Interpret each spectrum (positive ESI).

{"spectrumId": "F1", "parentMz": 640.6230, "chargeState": "1+", "mz": [264.2681,265.2529,282.2787,283.2822,300.2892,301.2927,318.2996,340.3568,398.3990,454.4613,604.6021,605.6059,622.6121,623.6158], "intensity": [44,17,70,9,75,10,30,20,8,9,22,7,100,35], "ann": ["C18H34N+","C18H33O+","C18H36NO+","","C18H38NO2+","","C18H40NO3+","C22H46NO+","C25H52NO2+","C29H60NO2+ (C11H22O2 lost)","C40H78NO2+ (2 H2O lost)","","C40H80NO3+ (H2O lost)",""]}
Result: Likely the lipid Cer 40:0;O3 (C40H81NO4, [M+H]+). Retention time: 24.2 min.

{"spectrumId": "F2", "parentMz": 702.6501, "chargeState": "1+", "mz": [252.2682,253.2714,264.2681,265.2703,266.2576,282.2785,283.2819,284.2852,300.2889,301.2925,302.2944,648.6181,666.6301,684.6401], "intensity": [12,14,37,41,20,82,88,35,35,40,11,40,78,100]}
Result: Ion formula probably C42H86NO6+. What was isolated is the M+2 isotope of that ion. Retention time: 24.2 min.

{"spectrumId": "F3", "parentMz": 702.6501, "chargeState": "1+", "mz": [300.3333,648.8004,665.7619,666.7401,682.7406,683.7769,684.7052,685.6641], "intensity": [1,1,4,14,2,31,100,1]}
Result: Ion formula C42H86NO6+; adduct and structure open. What was isolated is the M+2 isotope of that ion. Retention time: 24.2 min.

{"spectrumId": "F4", "parentMz": 593.5961, "mz": [309.3256,310.3098,327.3361,533.2462,561.2368,575.5864,593.5955], "intensity": [53,100,96,2,1,2,19], "ann": ["C20H41N2+","C20H40NO+","C20H43N2O+","","","","C38H77N2O2+ (precursor)"]}
Result: Likely CCCCCCCCCCCCCCCCCC(=O)NCCNC(=O)CCCCCCCCCCCCCCCCC or a close isomer (C38H76N2O2, [M+H]+). Class: Fatty Acyls. Retention time: 24.2 min.
Structure candidates for C38H76N2O2 [M+H]+, most likely first: CCCCCCCCCCCCCCCCCC(=O)NCCNC(=O)CCCCCCCCCCCCCCCCC (0.74); something else (0.26)

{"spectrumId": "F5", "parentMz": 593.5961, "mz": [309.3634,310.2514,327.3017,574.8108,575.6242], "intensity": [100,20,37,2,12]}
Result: Ion formula probably C38H77N2O2+. This scan alone may not settle the call. Some main peaks are unassigned, so the spectrum may be mixed. Retention time: 24.2 min.

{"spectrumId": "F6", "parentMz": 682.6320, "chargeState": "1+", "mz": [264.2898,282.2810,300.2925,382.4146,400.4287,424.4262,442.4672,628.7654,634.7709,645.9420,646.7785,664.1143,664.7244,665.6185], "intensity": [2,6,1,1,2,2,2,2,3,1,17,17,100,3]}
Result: Ion formula C42H84NO5+; adduct and structure open. This scan alone may not settle the call. Some main peaks are unassigned, so the spectrum may be mixed. Retention time: 24.2 min.

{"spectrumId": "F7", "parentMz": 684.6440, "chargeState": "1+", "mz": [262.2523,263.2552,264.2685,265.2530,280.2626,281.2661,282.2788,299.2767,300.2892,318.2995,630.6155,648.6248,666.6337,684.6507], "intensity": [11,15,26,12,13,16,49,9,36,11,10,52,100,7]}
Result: Losses from the precursor: H2O to 666.6337, 2 H2O to 648.6248. Retention time: 24.3 min.

{"spectrumId": "F8", "parentMz": 513.5228, "chargeState": "1+", "mz": [93.0542,95.0848,97.1007,100.9810,111.1164,125.1325,186.9609,212.8953,231.0643,440.6783,475.4515,481.4780,485.2340,513.5182], "intensity": [100,6,42,5,25,10,5,5,5,5,6,6,6,15], "ann": ["C3H9O3+","C7H11+","C7H13+","","C8H15+","C9H17+","","","","","","","","C33H69O3+ (precursor)"]}
Result: Tentatively the lipid MG O-30:0 (C33H68O3, [M+H]+). Retention time: 24.3 min.

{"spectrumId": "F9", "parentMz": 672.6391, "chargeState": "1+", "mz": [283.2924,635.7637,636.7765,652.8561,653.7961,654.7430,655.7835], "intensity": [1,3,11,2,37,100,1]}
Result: Ion formula C41H84NO5+; adduct and structure open. What was isolated is the M+2 isotope of that ion. Retention time: 24.3 min.

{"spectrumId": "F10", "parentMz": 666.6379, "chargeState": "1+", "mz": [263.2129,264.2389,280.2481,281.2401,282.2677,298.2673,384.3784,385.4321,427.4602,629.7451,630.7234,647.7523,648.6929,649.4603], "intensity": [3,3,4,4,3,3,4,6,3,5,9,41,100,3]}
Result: Ion formula probably C42H84NO4+. Some main peaks are unassigned, so the spectrum may be mixed. Retention time: 24.3 min.

{"spectrumId": "F11", "parentMz": 640.6224, "chargeState": "1+", "mz": [95.0851,109.1006,123.1167,252.2685,264.2678,265.2517,282.2784,284.2945,300.2889,318.2993,340.3564,586.5898,604.6017,622.6115], "intensity": [3,3,2,4,37,14,57,2,61,25,16,2,21,100], "ann": ["","","","C17H34N+","C18H34N+","C18H33O+","C18H36NO+","","C18H38NO2+","C18H40NO3+","C22H46NO+","","C40H78NO2+ (2 H2O lost)","C40H80NO3+ (H2O lost)"]}
Result: Likely the lipid Cer 40:0;O3 (C40H81NO4, [M+H]+). Retention time: 24.3 min.

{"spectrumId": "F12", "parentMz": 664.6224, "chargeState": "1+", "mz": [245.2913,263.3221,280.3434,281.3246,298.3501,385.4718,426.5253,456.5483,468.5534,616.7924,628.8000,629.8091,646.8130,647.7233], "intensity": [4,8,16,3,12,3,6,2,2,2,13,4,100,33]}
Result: Reads as inorganic or metal-containing ion. Retention time: 24.4 min.

{"spectrumId": "F13", "parentMz": 593.5957, "chargeState": "1+", "mz": [309.3257,310.3098,327.3361,593.6037], "intensity": [29,100,44,4], "ann": ["C20H41N2+","C20H40NO+","C20H43N2O+",""]}
Result: Likely CCCCCCCCCCCCCCCCCC(=O)NCCNC(=O)CCCCCCCCCCCCCCCCC or a close isomer (C38H76N2O2, [M+H]+). Class: Fatty Acyls. Retention time: 24.4 min.
Structure candidates for C38H76N2O2 [M+H]+, most likely first: CCCCCCCCCCCCCCCCCC(=O)NCCNC(=O)CCCCCCCCCCCCCCCCC (0.75); something else (0.25)

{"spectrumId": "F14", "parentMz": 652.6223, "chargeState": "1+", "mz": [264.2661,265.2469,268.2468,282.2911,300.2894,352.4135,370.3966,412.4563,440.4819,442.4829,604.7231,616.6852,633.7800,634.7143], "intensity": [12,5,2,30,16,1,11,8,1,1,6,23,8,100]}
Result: Ion formula C41H82NO4+; adduct and structure open. This scan alone may not settle the call. Some main peaks are unassigned, so the spectrum may be mixed. Retention time: 24.4 min.

{"spectrumId": "F15", "parentMz": 678.6014, "chargeState": "1+", "mz": [93.0694,95.0487,167.1427,181.1582,258.2208,259.2051,264.2677,276.2315,277.2150,282.2790,294.2419,624.5732,642.5768,660.5815], "intensity": [15,33,34,14,11,27,11,100,36,21,47,12,17,24], "ann": ["C7H9+","C6H7O+","C11H19O+","C12H21O+","C18H28N+","C18H27O+","C18H34N+","C18H30NO+","C18H29O2+","C18H36NO+","C18H32NO2+","","",""]}
Result: Likely formula C42H79NO5 ([M+H]+, ion C42H80NO5+). Retention time: 24.4 min.

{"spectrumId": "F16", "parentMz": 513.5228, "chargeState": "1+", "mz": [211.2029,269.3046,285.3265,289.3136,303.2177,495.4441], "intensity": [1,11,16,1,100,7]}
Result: Ion formula C33H69O3+; adduct and structure open. This scan alone may not settle the call. Some main peaks are unassigned, so the spectrum may be mixed. Retention time: 24.5 min.

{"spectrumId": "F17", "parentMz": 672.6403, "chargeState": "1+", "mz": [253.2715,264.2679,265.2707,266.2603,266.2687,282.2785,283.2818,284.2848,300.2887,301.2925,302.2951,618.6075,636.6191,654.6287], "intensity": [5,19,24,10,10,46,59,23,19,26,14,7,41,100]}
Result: Ion formula probably C41H84NO5+. What was isolated is the M+2 isotope of that ion. Retention time: 24.5 min.

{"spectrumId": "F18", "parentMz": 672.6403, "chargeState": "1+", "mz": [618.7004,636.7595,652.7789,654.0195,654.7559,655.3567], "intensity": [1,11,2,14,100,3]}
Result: Ion formula probably C41H84NO5+. What was isolated is the M+2 isotope of that ion. Retention time: 24.5 min.

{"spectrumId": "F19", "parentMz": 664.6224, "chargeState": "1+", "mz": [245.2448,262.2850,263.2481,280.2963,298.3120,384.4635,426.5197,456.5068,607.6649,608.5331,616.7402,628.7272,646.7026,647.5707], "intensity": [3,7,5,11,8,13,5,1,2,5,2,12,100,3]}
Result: Ion formula C42H82NO4+; adduct and structure open. This scan alone may not settle the call. Some main peaks are unassigned, so the spectrum may be mixed. Retention time: 24.5 min.

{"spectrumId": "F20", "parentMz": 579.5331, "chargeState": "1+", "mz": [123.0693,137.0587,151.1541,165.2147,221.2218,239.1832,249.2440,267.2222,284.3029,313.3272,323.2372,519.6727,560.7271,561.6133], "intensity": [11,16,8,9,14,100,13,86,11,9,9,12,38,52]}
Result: Ion formula C37H71O4+; adduct and structure open. This scan alone may not settle the call. Retention time: 24.5 min.

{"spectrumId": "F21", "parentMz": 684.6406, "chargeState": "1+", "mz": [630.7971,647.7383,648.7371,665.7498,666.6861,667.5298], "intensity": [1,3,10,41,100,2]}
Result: Ion formula probably C42H84NO5+. What was isolated is the M+2 isotope of that ion. Retention time: 24.6 min.

{"spectrumId": "F22", "parentMz": 622.6480, "chargeState": "1+", "mz": [95.0852,267.2680,268.2715,295.2993,296.3304,300.3259,323.3307,324.3329,325.3293,338.3399,339.3443,356.3923,604.6492,622.6503], "intensity": [1,64,3,4,1,2,87,4,2,2,2,2,2,100], "ann": ["","C18H35O+","","C20H39O+","","","C22H43O+","","","","","","","C41H84NO2+ (precursor)"]}
Result: Ion formula probably C41H84NO2+. Retention time: 24.6 min.

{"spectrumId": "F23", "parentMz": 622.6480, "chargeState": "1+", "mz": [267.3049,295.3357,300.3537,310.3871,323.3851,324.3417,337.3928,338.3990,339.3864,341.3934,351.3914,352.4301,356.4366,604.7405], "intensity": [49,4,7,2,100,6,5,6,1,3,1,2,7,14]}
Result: Ion formula probably C41H84NO2+. This scan alone may not settle the call. Some main peaks are unassigned, so the spectrum may be mixed. Retention time: 24.6 min.

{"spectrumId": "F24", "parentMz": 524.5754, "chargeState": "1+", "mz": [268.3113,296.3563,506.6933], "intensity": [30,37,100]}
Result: Ion formula probably C35H74NO+. This scan alone may not settle the call. Retention time: 24.6 min.

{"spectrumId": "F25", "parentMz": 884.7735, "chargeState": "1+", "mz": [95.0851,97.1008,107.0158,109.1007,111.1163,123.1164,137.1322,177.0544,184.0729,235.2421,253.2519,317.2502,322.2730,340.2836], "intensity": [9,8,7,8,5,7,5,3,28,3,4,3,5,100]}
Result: Low-mass fragments fit 137.1322 C10H17+, 123.1164 C9H15+, 109.1007 C8H13+, 97.1008 C7H13+, 95.0851 C7H11+. Retention time: 24.6 min.

{"spectrumId": "F26", "parentMz": 714.6590, "chargeState": "1+", "mz": [95.0850,109.1008,252.2681,264.2679,265.2518,282.2785,296.2940,300.2889,318.2995,340.2836,642.6159,660.6280,678.6375,696.6489], "intensity": [7,4,16,42,21,100,11,37,5,7,5,25,47,58], "ann": ["C7H11+","C8H13+","C17H34N+","C18H34N+","C18H33O+","C18H36NO+","C19H38NO+","C18H38NO2+","C18H40NO3+","C20H38NO3+","C43H80NO2+ (H8O4 lost)","C43H82NO3+ (3 H2O lost)","C43H84NO4+ (2 H2O lost)","C43H86NO5+ (H2O lost)"]}
Result: Tentatively the lipid Cer 43:0;O5 (C43H87NO6, [M+H]+). Retention time: 24.7 min.

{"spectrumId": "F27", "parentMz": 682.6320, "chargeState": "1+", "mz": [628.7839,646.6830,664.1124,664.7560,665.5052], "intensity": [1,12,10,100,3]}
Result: Ion formula probably C42H84NO5+. Some main peaks are unassigned, so the spectrum may be mixed. Retention time: 24.7 min.

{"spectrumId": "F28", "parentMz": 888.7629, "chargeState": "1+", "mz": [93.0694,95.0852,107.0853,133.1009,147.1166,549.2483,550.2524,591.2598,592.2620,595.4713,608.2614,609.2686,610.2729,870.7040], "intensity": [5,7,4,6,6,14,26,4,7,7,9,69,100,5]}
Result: Ion formula probably C55H102NO7+. Some main peaks are unassigned, so the spectrum may be mixed. Retention time: 24.7 min.

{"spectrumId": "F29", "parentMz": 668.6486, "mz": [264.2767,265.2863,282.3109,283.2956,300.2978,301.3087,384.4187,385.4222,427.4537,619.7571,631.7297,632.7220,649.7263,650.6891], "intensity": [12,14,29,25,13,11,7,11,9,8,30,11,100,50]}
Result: Reads as inorganic or metal-containing ion. This scan alone may not settle the call. Retention time: 24.7 min.

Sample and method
Source given for the study: soil microbial community
Acquired on: LTQ Orbitrap Velos Pro
Sample metadata: treatment: rewetting with water to 19% gravimetric water; material: arid grassland soil; method: LC-MS/MS positive mode, reversed-phase lipidomics; time: 10 min after wet-up
Study: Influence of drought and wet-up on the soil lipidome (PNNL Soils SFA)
Keywords: soil lipidomics, drought, wet-up
